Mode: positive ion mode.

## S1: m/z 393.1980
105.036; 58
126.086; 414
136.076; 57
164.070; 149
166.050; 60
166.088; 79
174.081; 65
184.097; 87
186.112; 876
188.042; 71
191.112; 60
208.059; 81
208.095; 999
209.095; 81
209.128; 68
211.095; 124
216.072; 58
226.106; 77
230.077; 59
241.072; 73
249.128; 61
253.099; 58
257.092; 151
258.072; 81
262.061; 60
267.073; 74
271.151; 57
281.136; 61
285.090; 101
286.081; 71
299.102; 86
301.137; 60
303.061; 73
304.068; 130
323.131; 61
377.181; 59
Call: Not annotated. Elutes at 173 s.

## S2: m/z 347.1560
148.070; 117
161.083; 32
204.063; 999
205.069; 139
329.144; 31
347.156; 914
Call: Ion formula probably C16H24N2NaO5+. Elutes at 201 s.

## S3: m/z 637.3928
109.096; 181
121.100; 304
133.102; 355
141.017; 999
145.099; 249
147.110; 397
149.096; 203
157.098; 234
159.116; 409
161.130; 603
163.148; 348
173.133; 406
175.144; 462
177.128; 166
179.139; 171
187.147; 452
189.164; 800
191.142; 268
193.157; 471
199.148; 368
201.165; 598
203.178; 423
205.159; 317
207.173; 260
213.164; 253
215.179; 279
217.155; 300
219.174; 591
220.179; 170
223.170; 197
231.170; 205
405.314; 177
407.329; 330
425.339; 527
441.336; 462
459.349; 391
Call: Ion formula probably C35H57O10+. Elutes at 262 s.
Peak assignments: 121.100 C9H13+ | 141.017 C6H5O4+ | 145.099 C11H13+ | 149.096 C10H13O+ | 159.116 C12H15+ | 161.130 C12H17+ | 163.148 C12H19+ | 187.147 C14H19+ | 189.164 C14H21+ | 191.142 C13H19O+ | 193.157 C13H21O+ | 199.148 C15H19+ | 203.178 C15H23+ | 205.159 C14H21O+ | 207.173 C14H23O+ | 213.164 C16H21+ | 215.179 C16H23+ | 219.174 C15H23O+ | 223.170 C14H23O2+ | 407.329 C29H43O+ | 425.339 C29H45O2+ | 441.336 C29H45O3+ loss of C6H12O7

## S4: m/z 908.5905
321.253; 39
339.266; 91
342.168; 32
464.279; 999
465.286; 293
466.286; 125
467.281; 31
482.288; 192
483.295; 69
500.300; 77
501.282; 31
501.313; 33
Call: Ion formula probably C52H82N3O10+. Another ion of the same compound would help confirm this. Elutes at 271 s.
Peak assignments: 339.266 C24H35O+

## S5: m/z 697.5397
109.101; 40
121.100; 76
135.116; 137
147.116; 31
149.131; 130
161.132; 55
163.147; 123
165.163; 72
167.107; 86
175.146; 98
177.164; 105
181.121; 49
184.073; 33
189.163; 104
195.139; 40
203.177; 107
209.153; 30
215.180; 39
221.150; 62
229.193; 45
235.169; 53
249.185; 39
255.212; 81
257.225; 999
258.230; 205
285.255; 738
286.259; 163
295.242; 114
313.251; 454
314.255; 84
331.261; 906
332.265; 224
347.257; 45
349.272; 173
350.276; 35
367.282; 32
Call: Ion formula probably C44H73O6+. Elutes at 352 s.
Peak assignments: 109.101 C8H13+ | 121.100 C9H13+ | 135.116 C10H15+ | 149.131 C11H17+ | 161.132 C12H17+ | 163.147 C12H19+ | 165.163 C12H21+ | 167.107 C10H15O2+ | 175.146 C13H19+ | 177.164 C13H21+ | 181.121 C11H17O2+ | 189.163 C14H21+ | 203.177 C15H23+ | 229.193 C17H25+ | 235.169 C15H23O2+ | 257.225 C19H29+ | 285.255 C21H33+ | 295.242 C22H31+ | 313.251 C22H33O+ | 331.261 C22H35O2+ | 347.257 C22H35O3+ | 349.272 C22H37O3+

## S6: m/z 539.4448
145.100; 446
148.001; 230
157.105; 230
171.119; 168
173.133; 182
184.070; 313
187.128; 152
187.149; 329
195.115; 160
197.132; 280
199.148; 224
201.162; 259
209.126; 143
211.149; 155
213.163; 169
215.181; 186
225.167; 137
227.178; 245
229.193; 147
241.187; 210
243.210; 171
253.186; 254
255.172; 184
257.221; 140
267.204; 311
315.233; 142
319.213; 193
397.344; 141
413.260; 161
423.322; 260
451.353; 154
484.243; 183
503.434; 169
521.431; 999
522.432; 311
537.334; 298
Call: Precursor loses H2O to 521.431. Elutes at 366 s.

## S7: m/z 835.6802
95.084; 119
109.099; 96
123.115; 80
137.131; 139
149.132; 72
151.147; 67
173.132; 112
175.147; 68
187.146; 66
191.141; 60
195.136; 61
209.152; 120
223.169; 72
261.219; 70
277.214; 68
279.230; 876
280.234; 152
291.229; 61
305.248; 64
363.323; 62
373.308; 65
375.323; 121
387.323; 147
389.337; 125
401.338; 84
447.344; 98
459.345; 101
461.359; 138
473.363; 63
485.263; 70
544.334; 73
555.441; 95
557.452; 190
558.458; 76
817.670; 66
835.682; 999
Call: Ion formula probably C54H91O6+. Elutes at 366 s.
Peak assignments: 95.084 C7H11+ | 109.099 C8H13+ | 123.115 C9H15+ | 137.131 C10H17+ | 149.132 C11H17+ | 151.147 C11H19+ | 173.132 C13H17+ | 175.147 C13H19+ | 187.146 C14H19+ | 191.141 C13H19O+ | 195.136 C12H19O2+ | 209.152 C13H21O2+ | 223.169 C14H23O2+ | 261.219 C18H29O+ | 277.214 C18H29O2+ | 279.230 C18H31O2+ | 291.229 C19H31O2+ | 305.248 C20H33O2+ | 363.323 C24H43O2+ | 373.308 C25H41O2+ | 375.323 C25H43O2+ | 387.323 C26H43O2+ | 389.337 C26H45O2+ | 401.338 C27H45O2+ | 447.344 C28H47O4+ | 459.345 C29H47O4+ | 461.359 C29H49O4+ | 473.363 C30H49O4+ | 555.441 C36H59O4+ | 557.452 C36H61O4+ | 817.670 C54H89O5+ loss of H2O | 835.682 C54H91O6+ (precursor)

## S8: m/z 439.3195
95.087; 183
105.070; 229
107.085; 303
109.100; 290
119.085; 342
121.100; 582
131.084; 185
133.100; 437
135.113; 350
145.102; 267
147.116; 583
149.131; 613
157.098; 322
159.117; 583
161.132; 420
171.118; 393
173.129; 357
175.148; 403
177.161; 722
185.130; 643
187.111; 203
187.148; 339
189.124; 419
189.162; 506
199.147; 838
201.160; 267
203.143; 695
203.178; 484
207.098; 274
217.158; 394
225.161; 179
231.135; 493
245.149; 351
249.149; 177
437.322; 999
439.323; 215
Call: Composition C29H43O3+; not identified further. Elutes at 404 s.
Peak assignments: 105.070 C8H9+ | 107.085 C8H11+ | 109.100 C8H13+ | 119.085 C9H11+ | 121.100 C9H13+ | 131.084 C10H11+ | 133.100 C10H13+ | 145.102 C11H13+ | 147.116 C11H15+ | 149.131 C11H17+ | 159.117 C12H15+ | 161.132 C12H17+ | 175.148 C13H19+ | 177.161 C13H21+ | 185.130 C14H17+ | 187.111 C13H15O+ | 187.148 C14H19+ | 189.162 C14H21+ | 199.147 C15H19+ | 203.143 C14H19O+ | 203.178 C15H23+ | 207.098 C12H15O3+ | 217.158 C15H21O+ | 225.161 C17H21+ | 231.135 C15H19O2+ | 249.149 C15H21O3+ loss of C14H22

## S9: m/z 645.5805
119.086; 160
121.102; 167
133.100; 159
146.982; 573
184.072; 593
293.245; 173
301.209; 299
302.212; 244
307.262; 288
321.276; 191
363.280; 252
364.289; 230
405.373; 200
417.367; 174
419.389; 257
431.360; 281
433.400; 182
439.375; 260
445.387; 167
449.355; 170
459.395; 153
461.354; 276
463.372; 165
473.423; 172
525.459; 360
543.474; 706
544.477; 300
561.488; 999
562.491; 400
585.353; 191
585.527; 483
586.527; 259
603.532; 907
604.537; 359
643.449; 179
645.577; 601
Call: Precursor loses C3H6 to 603.532. Small ions: 121.102 C9H13+. Elutes at 453 s.

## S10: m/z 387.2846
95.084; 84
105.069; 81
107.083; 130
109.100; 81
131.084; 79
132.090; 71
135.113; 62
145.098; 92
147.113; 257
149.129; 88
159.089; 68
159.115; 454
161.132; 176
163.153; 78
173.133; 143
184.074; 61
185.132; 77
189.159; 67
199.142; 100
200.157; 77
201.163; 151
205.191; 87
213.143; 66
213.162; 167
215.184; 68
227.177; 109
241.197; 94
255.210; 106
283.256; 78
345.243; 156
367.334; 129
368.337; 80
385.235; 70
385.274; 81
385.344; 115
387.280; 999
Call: Tentative formulas, best first: C20H39N2O5+, score 0.24. Small ions: 163.153 C6H19N4O+, 161.132 C12H17+. Elutes at 477 s.

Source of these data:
Source given for the study: animalia
MS platform: maXis
Preparation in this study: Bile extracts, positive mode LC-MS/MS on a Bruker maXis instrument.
Method: positive mode LC-MS/MS, maXis
Material: bile
Title: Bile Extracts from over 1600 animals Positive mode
Tags: Bile Acids, Animals, Bile Salts
